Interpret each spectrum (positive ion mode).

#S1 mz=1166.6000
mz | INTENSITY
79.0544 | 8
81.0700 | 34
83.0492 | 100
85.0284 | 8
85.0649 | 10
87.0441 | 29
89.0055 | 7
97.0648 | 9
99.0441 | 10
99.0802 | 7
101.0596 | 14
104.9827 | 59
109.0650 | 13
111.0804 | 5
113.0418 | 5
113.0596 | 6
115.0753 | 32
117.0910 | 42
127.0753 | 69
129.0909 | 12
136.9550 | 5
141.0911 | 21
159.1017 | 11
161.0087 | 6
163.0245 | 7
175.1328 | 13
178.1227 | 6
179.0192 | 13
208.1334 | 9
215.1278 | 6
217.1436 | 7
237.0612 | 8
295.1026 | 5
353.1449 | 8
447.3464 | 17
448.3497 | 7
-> By mass alone: 159.1017 C8H15O3+, 141.0911 C8H13O2+, 129.0909 C7H13O2+, 127.0753 C7H11O2+, 117.0910 C6H13O2+, 115.0753 C6H11O2+, 113.0596 C6H9O2+, 109.0650 C7H9O+, 101.0596 C5H9O2+, 99.0802 C6H11O+, 99.0441 C5H7O2+, 97.0648 C6H9O+, 87.0441 C4H7O2+, 85.0649 C5H9O+, 85.0284 C4H5O2+, 83.0492 C5H7O+, 81.0700 C6H9+, 79.0544 C6H7+. tR 593 s.

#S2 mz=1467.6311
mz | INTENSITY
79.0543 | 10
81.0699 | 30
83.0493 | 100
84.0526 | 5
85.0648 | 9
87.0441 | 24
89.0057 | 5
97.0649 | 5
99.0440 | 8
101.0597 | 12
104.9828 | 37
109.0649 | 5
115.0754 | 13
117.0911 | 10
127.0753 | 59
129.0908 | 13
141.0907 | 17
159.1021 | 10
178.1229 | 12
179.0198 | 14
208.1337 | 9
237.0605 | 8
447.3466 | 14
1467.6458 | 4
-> By mass alone: 141.0907 C8H13O2+, 129.0908 C7H13O2+, 127.0753 C7H11O2+, 117.0911 C6H13O2+, 115.0754 C6H11O2+, 101.0597 C5H9O2+, 99.0440 C5H7O2+, 87.0441 C4H7O2+, 85.0648 C5H9O+, 83.0493 C5H7O+, 81.0699 C6H9+, 79.0543 C6H7+. tR 600 s.

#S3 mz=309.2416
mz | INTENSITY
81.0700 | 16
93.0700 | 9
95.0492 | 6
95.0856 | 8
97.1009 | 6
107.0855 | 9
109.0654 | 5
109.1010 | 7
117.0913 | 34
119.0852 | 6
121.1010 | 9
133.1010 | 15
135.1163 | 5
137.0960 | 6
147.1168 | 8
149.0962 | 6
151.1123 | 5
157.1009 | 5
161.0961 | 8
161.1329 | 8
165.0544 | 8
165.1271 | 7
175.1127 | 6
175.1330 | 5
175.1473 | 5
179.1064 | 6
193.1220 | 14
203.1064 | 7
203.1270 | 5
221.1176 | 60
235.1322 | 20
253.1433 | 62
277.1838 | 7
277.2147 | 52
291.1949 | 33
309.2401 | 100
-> By mass alone: 165.1271 C11H17O+, 161.1329 C12H17+, 151.1123 C10H15O+, 149.0962 C10H13O+, 147.1168 C11H15+, 137.0960 C9H13O+, 133.1010 C10H13+, 121.1010 C9H13+, 119.0852 C9H11+, 117.0913 C6H13O2+, 109.1010 C8H13+, 107.0855 C8H11+, 97.1009 C7H13+, 95.0856 C7H11+, 95.0492 C6H7O+, 93.0700 C7H9+, 81.0700 C6H9+. tR 606 s.

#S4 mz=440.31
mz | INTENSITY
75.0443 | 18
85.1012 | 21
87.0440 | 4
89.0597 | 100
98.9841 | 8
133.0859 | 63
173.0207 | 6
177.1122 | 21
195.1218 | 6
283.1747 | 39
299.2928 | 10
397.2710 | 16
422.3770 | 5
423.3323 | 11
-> By mass alone: 133.0859 C6H13O3+, 89.0597 C4H9O2+, 85.1012 C6H13+, 75.0443 C3H7O2+. tR 618 s.

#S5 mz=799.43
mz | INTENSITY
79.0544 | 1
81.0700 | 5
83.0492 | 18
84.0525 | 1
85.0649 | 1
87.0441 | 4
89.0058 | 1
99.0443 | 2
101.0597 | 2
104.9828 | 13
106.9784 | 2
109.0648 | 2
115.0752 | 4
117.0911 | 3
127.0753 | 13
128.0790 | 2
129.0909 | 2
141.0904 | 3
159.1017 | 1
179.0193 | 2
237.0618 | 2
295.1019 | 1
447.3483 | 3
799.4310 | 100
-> By mass alone: 159.1017 C8H15O3+, 129.0909 C7H13O2+, 127.0753 C7H11O2+, 117.0911 C6H13O2+, 115.0752 C6H11O2+, 109.0648 C7H9O+, 101.0597 C5H9O2+, 99.0443 C5H7O2+, 87.0441 C4H7O2+, 85.0649 C5H9O+, 83.0492 C5H7O+, 81.0700 C6H9+, 79.0544 C6H7+. tR 619 s.

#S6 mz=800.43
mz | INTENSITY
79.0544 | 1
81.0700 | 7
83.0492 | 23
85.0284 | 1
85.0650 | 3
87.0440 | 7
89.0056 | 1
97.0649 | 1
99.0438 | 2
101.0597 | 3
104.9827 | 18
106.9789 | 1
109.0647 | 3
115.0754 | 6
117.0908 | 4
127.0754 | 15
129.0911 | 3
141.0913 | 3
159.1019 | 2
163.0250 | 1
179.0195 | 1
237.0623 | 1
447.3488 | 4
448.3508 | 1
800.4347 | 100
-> By mass alone: 159.1019 C8H15O3+, 141.0913 C8H13O2+, 129.0911 C7H13O2+, 127.0754 C7H11O2+, 117.0908 C6H13O2+, 115.0754 C6H11O2+, 109.0647 C7H9O+, 101.0597 C5H9O2+, 99.0438 C5H7O2+, 97.0649 C6H9O+, 87.0440 C4H7O2+, 85.0650 C5H9O+, 83.0492 C5H7O+, 81.0700 C6H9+, 79.0544 C6H7+. tR 619 s.

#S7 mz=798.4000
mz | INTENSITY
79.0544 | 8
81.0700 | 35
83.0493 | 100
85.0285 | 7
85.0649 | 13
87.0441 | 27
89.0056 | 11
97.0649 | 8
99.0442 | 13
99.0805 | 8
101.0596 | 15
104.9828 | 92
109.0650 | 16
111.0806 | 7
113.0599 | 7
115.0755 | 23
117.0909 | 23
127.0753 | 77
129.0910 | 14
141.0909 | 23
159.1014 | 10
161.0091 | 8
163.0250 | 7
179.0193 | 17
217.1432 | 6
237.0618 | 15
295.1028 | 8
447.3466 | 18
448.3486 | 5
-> By mass alone: 159.1014 C8H15O3+, 141.0909 C8H13O2+, 129.0910 C7H13O2+, 127.0753 C7H11O2+, 117.0909 C6H13O2+, 115.0755 C6H11O2+, 113.0599 C6H9O2+, 111.0806 C7H11O+, 109.0650 C7H9O+, 101.0596 C5H9O2+, 99.0805 C6H11O+, 99.0442 C5H7O2+, 97.0649 C6H9O+, 87.0441 C4H7O2+, 85.0649 C5H9O+, 85.0285 C4H5O2+, 83.0493 C5H7O+, 81.0700 C6H9+, 79.0544 C6H7+. tR 620 s.

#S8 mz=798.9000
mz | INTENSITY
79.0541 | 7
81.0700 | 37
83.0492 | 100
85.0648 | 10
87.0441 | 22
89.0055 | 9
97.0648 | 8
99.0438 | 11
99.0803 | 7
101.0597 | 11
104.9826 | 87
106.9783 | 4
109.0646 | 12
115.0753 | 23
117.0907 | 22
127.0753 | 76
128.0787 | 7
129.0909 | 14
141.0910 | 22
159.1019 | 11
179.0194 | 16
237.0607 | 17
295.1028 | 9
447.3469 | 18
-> By mass alone: 159.1019 C8H15O3+, 141.0910 C8H13O2+, 129.0909 C7H13O2+, 127.0753 C7H11O2+, 117.0907 C6H13O2+, 115.0753 C6H11O2+, 109.0646 C7H9O+, 101.0597 C5H9O2+, 99.0803 C6H11O+, 99.0438 C5H7O2+, 97.0648 C6H9O+, 87.0441 C4H7O2+, 85.0648 C5H9O+, 83.0492 C5H7O+, 81.0700 C6H9+, 79.0541 C6H7+. tR 620 s.

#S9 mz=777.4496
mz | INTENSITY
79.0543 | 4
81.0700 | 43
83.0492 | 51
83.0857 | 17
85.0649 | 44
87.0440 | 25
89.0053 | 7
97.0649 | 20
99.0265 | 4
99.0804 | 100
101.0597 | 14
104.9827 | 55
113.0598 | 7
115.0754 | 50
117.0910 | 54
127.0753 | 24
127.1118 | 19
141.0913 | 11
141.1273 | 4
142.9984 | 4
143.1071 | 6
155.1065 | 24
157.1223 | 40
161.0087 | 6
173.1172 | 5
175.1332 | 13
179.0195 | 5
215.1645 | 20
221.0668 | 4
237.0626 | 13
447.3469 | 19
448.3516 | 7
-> By mass alone: 173.1172 C9H17O3+, 157.1223 C9H17O2+, 155.1065 C9H15O2+, 143.1071 C8H15O2+, 141.0913 C8H13O2+, 127.1118 C8H15O+, 127.0753 C7H11O2+, 117.0910 C6H13O2+, 115.0754 C6H11O2+, 113.0598 C6H9O2+, 101.0597 C5H9O2+, 99.0804 C6H11O+, 97.0649 C6H9O+, 87.0440 C4H7O2+, 85.0649 C5H9O+, 83.0857 C6H11+, 83.0492 C5H7O+, 81.0700 C6H9+. tR 622 s.

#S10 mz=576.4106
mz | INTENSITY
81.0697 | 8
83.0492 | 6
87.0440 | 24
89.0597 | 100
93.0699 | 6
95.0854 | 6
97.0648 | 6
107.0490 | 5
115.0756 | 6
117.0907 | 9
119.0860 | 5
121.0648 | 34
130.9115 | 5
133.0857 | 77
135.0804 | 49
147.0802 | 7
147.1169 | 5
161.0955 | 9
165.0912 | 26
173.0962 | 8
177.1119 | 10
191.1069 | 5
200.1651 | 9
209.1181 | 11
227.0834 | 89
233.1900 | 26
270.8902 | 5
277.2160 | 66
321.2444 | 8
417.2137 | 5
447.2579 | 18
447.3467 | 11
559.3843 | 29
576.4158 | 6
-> By mass alone: 165.0912 C10H13O2+, 147.1169 C11H15+, 135.0804 C9H11O+, 133.0857 C6H13O3+, 121.0648 C8H9O+, 119.0860 C9H11+, 117.0907 C6H13O2+, 115.0756 C6H11O2+, 107.0490 C7H7O+, 97.0648 C6H9O+, 95.0854 C7H11+, 93.0699 C7H9+, 89.0597 C4H9O2+, 87.0440 C4H7O2+, 83.0492 C5H7O+, 81.0697 C6H9+. tR 623 s.

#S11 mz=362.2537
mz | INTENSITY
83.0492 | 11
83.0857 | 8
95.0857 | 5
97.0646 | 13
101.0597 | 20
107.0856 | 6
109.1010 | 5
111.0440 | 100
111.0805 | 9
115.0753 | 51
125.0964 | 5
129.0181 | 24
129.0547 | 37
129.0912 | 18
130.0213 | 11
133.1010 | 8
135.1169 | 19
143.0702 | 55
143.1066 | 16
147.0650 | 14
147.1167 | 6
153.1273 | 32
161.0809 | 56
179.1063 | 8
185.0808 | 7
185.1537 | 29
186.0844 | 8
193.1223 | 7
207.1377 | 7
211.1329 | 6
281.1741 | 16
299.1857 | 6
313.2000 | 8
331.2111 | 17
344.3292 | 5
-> By mass alone: 161.0809 C7H13O4+, 153.1273 C10H17O+, 147.1167 C11H15+, 147.0650 C6H11O4+, 143.1066 C8H15O2+, 143.0702 C7H11O3+, 135.1169 C10H15+, 133.1010 C10H13+, 129.0912 C7H13O2+, 129.0547 C6H9O3+, 129.0181 C5H5O4+, 125.0964 C8H13O+, 115.0753 C6H11O2+, 111.0805 C7H11O+, 111.0440 C6H7O2+, 107.0856 C8H11+, 101.0597 C5H9O2+, 97.0646 C6H9O+, 95.0857 C7H11+, 83.0857 C6H11+, 83.0492 C5H7O+. tR 625 s.

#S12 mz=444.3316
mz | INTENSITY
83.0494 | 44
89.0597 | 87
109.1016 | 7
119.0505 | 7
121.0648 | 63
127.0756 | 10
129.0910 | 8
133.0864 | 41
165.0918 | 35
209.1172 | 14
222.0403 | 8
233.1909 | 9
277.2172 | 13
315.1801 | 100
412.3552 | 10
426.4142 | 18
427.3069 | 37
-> By mass alone: 133.0864 C6H13O3+, 129.0910 C7H13O2+, 127.0756 C7H11O2+, 121.0648 C8H9O+, 109.1016 C8H13+, 89.0597 C4H9O2+, 83.0494 C5H7O+. tR 626 s.

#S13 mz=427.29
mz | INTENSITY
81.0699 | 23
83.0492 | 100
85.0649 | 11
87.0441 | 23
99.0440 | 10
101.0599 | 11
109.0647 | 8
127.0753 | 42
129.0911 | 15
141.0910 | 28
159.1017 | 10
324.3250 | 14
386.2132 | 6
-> By mass alone: 159.1017 C8H15O3+, 141.0910 C8H13O2+, 129.0911 C7H13O2+, 127.0753 C7H11O2+, 109.0647 C7H9O+, 101.0599 C5H9O2+, 99.0440 C5H7O2+, 87.0441 C4H7O2+, 85.0649 C5H9O+, 83.0492 C5H7O+, 81.0699 C6H9+. tR 633 s.

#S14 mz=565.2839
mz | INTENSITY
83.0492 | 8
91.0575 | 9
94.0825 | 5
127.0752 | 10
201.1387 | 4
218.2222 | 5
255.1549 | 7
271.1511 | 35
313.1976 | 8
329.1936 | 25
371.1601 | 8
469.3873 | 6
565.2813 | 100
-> By mass alone: 127.0752 C7H11O2+, 83.0492 C5H7O+. tR 637 s.

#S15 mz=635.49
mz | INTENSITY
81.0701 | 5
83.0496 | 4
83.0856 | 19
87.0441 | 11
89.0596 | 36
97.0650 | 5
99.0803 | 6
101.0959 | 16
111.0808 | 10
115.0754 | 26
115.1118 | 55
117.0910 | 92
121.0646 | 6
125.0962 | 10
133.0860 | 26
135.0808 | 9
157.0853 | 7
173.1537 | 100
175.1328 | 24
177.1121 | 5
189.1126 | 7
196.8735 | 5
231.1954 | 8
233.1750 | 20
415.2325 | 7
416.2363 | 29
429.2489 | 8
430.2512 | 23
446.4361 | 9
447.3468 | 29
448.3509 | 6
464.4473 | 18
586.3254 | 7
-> By mass alone: 173.1537 C10H21O2+, 135.0808 C9H11O+, 133.0860 C6H13O3+, 125.0962 C8H13O+, 121.0646 C8H9O+, 117.0910 C6H13O2+, 115.1118 C7H15O+, 115.0754 C6H11O2+, 111.0808 C7H11O+, 101.0959 C6H13O+, 99.0803 C6H11O+, 89.0596 C4H9O2+, 87.0441 C4H7O2+, 83.0856 C6H11+, 81.0701 C6H9+. tR 639 s.

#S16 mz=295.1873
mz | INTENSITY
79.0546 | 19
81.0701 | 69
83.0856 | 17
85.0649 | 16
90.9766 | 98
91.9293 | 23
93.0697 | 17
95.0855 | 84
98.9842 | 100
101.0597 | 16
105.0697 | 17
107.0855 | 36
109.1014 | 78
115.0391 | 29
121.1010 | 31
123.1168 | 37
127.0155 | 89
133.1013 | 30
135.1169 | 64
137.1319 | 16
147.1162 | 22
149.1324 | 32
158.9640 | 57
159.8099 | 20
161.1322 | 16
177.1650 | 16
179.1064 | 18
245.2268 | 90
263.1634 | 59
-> By mass alone: 137.1319 C10H17+, 123.1168 C9H15+, 115.0391 C5H7O3+, 109.1014 C8H13+, 101.0597 C5H9O2+, 95.0855 C7H11+, 93.0697 C7H9+, 85.0649 C5H9O+, 83.0856 C6H11+, 81.0701 C6H9+, 79.0546 C6H7+. tR 642 s.

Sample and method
Source given for the study: environmental samples
MS platform: Q Exactive
Preparation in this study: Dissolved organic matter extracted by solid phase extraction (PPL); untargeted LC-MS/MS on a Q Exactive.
Extract: solid phase extraction PPL
Material: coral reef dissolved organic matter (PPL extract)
Setting: coral reef incubation experiment
Project: Coral reef DOM - REACTOME Hawaii 2017
